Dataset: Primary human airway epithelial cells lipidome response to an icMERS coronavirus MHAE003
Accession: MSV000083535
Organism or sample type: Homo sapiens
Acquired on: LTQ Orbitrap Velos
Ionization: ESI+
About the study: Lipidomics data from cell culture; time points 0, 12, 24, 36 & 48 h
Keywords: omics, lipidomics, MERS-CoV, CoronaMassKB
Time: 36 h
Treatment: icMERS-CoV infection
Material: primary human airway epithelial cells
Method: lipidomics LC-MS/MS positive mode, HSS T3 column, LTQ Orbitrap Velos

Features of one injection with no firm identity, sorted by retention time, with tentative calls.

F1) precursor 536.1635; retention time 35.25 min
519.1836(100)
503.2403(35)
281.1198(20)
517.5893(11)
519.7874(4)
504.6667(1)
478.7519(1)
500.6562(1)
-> Reads as siloxane background ion. This scan alone may not settle the call. (p = 0.93)

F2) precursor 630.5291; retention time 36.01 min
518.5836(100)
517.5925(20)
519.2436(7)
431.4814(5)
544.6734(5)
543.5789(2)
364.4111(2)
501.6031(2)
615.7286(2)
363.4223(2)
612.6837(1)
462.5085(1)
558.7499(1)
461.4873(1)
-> Reads as inorganic or metal-containing ion. (p = 0.80)

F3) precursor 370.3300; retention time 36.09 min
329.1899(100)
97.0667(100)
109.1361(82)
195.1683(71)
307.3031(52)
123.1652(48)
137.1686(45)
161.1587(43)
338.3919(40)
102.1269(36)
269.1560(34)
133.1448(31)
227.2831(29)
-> Tentative composition C22H44NO3+. Some main peaks are unassigned, so the spectrum may be mixed.
